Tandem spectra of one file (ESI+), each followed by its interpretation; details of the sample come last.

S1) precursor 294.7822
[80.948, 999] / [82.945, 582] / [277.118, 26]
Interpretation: Likely inorganic or metal-containing ion. It comes off at 0.7 min.

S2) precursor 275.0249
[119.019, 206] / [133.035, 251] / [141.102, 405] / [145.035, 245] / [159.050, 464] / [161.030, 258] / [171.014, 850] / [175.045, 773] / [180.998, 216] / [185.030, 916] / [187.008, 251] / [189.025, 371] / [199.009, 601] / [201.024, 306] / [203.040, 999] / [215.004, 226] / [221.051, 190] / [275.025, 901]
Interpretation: Mass differences fit C2H4O2 to 215.004, C2H2O3 to 201.024, C3H2O3 to 189.025. No confident formula. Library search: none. It comes off at 1.4 min.

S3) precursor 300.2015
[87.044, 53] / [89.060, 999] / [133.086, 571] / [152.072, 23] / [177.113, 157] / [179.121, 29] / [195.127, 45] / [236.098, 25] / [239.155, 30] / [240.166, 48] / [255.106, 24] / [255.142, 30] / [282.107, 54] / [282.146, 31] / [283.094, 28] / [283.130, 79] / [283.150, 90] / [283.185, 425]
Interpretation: Best ion formula, uncertain: C12H30NO7+. This ion alone may not settle the call. It comes off at 1.8 min.

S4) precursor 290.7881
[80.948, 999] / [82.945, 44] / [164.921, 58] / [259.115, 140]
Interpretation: Likely inorganic or metal-containing ion. It comes off at 0.7 min.

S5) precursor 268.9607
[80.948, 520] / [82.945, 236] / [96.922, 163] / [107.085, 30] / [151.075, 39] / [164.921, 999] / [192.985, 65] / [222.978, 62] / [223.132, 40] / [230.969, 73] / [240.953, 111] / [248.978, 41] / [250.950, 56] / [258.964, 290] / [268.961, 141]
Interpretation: Likely inorganic or metal-containing ion. It comes off at 0.9 min.

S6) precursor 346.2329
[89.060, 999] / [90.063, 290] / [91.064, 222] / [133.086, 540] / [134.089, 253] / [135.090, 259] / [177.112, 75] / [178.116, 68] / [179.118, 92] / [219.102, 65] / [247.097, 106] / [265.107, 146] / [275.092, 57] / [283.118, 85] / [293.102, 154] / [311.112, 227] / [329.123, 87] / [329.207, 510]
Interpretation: Mass differences fit NH3 to 329.207. Ranked ion formulas (unconfirmed): C16H32N3O5+ 0.71. The first would be C16H31N3O5 as [M+H]+. If C16H32N3O5+: main product ions: 329.207 C16H29N2O5+, 179.118 C10H15N2O+, 177.112 C8H17O4+, 133.086 C6H13O3+, 89.060 C4H9O2+. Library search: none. It comes off at 3.2 min.

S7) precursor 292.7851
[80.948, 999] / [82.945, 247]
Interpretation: Likely inorganic or metal-containing ion. It comes off at 0.7 min.

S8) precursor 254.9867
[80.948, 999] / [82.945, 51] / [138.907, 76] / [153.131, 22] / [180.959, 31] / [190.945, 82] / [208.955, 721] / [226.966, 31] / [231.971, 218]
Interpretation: Likely inorganic or metal-containing ion. It comes off at 0.6 min.

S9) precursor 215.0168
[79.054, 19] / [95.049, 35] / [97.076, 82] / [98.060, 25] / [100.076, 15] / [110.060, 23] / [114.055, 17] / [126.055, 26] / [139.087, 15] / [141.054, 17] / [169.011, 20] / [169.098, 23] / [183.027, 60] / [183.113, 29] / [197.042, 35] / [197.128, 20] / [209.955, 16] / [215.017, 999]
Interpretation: Mass differences fit CH2O2 to 169.011. Best ion formula, uncertain: C6H8NaO7+. This ion alone may not settle the call. It comes off at 0.9 min.

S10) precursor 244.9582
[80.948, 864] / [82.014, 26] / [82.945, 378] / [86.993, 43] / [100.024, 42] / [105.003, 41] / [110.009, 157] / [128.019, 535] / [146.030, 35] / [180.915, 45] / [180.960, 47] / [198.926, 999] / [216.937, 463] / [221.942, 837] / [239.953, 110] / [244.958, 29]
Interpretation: Likely inorganic or metal-containing ion. It comes off at 0.7 min.

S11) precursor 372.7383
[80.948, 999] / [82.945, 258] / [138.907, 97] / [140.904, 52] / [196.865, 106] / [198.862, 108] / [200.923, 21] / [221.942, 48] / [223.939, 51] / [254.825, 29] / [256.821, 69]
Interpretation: Likely inorganic or metal-containing ion. It comes off at 0.7 min.

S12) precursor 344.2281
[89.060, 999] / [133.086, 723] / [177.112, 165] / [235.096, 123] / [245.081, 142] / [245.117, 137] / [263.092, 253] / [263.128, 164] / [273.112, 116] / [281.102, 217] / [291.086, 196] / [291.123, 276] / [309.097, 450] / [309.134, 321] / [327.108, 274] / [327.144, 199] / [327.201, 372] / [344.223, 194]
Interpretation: Mass differences fit NH3 to 327.201. Fragments: 133.086 C6H13O3+, 89.060 C4H9O2+. [M+NH4]+ of C14H30O8; probably heptaethylene glycol, OCCOCCOCCOCCOCCOCCOCCO or a near isomer. It comes off at 3.3 min.

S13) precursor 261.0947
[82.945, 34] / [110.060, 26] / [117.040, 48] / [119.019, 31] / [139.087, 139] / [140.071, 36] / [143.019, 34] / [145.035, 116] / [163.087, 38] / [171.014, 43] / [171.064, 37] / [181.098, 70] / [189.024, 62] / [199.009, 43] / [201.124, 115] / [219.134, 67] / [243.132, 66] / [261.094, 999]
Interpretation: Fragments with one fitting formula: 140.071 C7H10NO2+, 139.087 C7H11N2O+, 110.060 C6H8NO+. No confident formula. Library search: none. It comes off at 0.9 min.

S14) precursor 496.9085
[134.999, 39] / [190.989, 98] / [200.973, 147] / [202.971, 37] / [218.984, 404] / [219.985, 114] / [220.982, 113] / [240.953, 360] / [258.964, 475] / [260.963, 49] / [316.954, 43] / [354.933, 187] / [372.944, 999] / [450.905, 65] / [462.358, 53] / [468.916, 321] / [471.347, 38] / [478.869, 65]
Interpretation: Likely inorganic or metal-containing ion. It comes off at 0.6 min.

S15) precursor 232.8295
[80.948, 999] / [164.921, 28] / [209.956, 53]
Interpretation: Likely inorganic or metal-containing ion. It comes off at 0.7 min.

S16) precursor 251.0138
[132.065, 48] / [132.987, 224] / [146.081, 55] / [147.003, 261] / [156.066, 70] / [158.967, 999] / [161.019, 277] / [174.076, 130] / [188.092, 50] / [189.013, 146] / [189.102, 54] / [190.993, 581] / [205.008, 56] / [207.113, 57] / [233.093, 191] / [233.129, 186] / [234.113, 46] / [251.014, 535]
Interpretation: Probably not a sample metabolite as such: calcium adduct ion, CaC6H13NO5S+. It comes off at 1.2 min.

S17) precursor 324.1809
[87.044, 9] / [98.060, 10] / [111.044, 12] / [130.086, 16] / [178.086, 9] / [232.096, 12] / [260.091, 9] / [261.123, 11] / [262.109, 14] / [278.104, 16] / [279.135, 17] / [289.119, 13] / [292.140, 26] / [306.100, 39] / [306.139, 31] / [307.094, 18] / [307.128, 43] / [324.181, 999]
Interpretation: Fragments with one fitting formula: 130.086 C6H12NO2+, 111.044 C6H7O2+, 98.060 C5H8NO+. No confident formula. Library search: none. It comes off at 1.1 min.

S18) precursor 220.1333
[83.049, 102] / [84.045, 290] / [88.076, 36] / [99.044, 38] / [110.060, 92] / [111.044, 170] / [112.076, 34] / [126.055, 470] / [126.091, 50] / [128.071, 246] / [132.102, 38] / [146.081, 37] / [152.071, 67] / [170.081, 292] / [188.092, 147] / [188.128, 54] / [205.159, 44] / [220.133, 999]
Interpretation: Mass differences fit C5H8 to 152.071. Fragment formulas: 126.055 C6H8NO2+, 84.045 C4H6NO+. Ion C13H18NO2+, likely [M+H]+ of C13H17NO2; structure open. It comes off at 1.1 min.

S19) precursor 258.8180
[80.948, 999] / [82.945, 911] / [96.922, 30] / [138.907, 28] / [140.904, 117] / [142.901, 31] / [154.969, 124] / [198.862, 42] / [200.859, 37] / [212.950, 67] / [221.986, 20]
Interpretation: Likely inorganic or metal-containing ion. It comes off at 0.8 min.

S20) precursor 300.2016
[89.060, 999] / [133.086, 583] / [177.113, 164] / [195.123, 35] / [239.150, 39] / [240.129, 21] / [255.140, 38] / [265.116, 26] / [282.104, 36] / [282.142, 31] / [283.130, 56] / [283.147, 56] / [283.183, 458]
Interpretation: Best ion formula, uncertain: C12H30NO7+. This ion alone may not settle the call. It comes off at 1.5 min.

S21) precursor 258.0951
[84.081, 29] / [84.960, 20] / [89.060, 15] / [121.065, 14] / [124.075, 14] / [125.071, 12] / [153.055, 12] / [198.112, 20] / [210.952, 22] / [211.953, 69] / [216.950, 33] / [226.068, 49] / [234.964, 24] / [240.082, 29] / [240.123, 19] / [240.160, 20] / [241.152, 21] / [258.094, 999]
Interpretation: Mass differences fit CH4O to 226.068. Ion formula C9H17NNaO6+; adduct and structure open. This ion alone may not settle the call. It comes off at 0.9 min.

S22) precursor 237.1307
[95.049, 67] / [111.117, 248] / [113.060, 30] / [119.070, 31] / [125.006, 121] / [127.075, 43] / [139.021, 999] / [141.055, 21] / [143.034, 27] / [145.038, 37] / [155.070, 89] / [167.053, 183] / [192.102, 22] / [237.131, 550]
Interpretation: Fragments: 167.053 C9H11OS+, 139.021 C7H7OS+, 111.117 C8H15+. Best ion formula, uncertain: C14H21OS+. It comes off at 3.5 min.

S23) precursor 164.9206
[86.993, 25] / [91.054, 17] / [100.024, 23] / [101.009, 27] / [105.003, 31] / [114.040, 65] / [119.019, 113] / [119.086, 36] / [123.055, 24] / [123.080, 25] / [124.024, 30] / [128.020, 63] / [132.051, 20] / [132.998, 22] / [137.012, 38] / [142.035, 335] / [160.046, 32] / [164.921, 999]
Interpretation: No confident formula. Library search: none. It comes off at 0.9 min.

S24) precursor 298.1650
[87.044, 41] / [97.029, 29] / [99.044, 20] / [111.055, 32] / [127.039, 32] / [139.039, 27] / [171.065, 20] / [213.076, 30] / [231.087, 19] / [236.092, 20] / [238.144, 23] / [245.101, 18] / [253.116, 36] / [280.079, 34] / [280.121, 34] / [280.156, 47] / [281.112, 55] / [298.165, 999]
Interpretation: Mass differences fit H2O to 280.156, C2H4O2 to 238.144. Fragments: 127.039 C6H7O3+, 87.044 C4H7O2+. Best ion formula, uncertain: C15H24NO5+. It comes off at 1.2 min.

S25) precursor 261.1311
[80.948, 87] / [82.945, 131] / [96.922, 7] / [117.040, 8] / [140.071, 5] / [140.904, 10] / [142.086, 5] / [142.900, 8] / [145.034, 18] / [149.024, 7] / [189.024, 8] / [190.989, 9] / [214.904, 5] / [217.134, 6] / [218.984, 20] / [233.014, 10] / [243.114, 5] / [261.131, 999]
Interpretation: Ion formula C10H22NaO6+; adduct and structure open. This ion alone may not settle the call. It comes off at 0.8 min.

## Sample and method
Source given for the study: Ocean Environmental Samples
Mass spectrometer: Q Exactive
Sample: method: Q Exactive
Study: 220420 EcoHABMBARI0421 EnvMetabOrbi
Keywords: Ocean
